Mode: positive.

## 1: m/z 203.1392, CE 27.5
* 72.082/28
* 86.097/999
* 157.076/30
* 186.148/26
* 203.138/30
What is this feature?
[M+H]+ of C9H18N2O3; a weak lead is Leu-ala, CC(C)CC(N)C(=O)NC(C)C(=O)O or something close to it. Likely class: Carboxylic acids and derivatives.
Chance of each structure for C9H18N2O3 [M+H]+: Leu-ala, CC(C)CC(N)C(=O)NC(C)C(=O)O (52%); Ala-Leu, CC(C)CC(NC(=O)C(C)N)C(=O)O (6%); none of these (42%)
Peak assignments: 86.097 C5H12N+; 203.138 precursor

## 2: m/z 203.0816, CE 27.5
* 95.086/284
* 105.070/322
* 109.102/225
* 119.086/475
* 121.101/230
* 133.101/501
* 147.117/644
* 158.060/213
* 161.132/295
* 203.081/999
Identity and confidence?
Tentative composition C11H11N2O2+. The call may need more than this one scan.

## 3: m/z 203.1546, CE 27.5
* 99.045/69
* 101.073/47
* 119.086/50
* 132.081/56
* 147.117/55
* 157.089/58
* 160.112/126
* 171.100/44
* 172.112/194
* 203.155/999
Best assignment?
Tentatively Stobadine, Cc1ccc2c(c1)C1CN(C)CCC1N2 (C13H18N2, [M+H]+).
Chance of each structure for C13H18N2 [M+H]+: Stobadine, Cc1ccc2c(c1)C1CN(C)CCC1N2 (68%); 2,9b-dimethyl-3,4,4a,5-tetrahydro-1H-pyrido[4,3-b]indole, CN1CCC2Nc3ccccc3C2(C)C1 (3%); none of these (29%)
Peak assignments: 119.086 C9H11+ (loss of C4H8N2); 132.081 C9H10N+ (loss of C4H9N); 147.117 C11H15+ (loss of C2H4N2); 157.089 C11H11N+•; 160.112 C11H14N+ (loss of C2H5N); 172.112 C12H14N+ (loss of CH5N); 203.155 precursor

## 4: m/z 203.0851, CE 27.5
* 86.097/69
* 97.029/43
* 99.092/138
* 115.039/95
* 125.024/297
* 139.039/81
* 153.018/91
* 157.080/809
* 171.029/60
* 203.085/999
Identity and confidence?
Neutral losses: CH2O2 to 157.080. Small ions: 99.092 C5H11N2+, 97.029 C5H5O2+, 86.097 C5H12N+.

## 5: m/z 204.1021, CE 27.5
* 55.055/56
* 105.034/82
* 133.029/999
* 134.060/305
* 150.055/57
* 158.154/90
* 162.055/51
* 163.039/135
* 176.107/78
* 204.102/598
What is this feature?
C12H14NO2+; most likely C12H13NO2 as [M+H]+. No structure assigned.
Peak assignments: 55.055 C4H7+; 105.034 C7H5O+ (loss of C5H9NO); 133.029 C8H5O2+ (loss of C4H9N); 134.060 C8H8NO+ (loss of C4H6O); 150.055 C8H8NO2+ (loss of C4H6); 162.055 C9H8NO2+ (loss of C3H6); 176.107 C11H14NO+ (loss of CO); 204.102 precursor

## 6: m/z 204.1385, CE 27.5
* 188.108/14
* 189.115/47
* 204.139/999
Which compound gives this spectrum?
C13H18NO+; most likely C13H17NO as [M+H]+. No structure assigned.
Peak assignments: 188.108 C12H14NO+ (loss of CH4); 189.115 C12H15NO+•; 204.139 precursor

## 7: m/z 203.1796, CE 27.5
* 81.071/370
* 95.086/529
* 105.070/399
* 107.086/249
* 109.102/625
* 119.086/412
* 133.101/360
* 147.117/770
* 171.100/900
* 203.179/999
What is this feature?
Composition C15H23+; not identified further.
Peak assignments: 81.071 C6H9+; 95.086 C7H11+; 105.070 C8H9+ (loss of C7H14); 107.086 C8H11+ (loss of C7H12); 109.102 C8H13+ (loss of C7H10); 119.086 C9H11+ (loss of C6H12); 133.101 C10H13+ (loss of C5H10); 147.117 C11H15+ (loss of C4H8); 203.179 precursor

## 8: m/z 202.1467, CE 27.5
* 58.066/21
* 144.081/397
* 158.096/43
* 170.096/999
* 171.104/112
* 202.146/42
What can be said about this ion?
Neutral losses: CH5N to 171.104. Small ions: 144.081 C10H10N+.

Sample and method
Source given for the study: Selaginella moellendorffii
Mass spectrometer: Q Exactive
Title: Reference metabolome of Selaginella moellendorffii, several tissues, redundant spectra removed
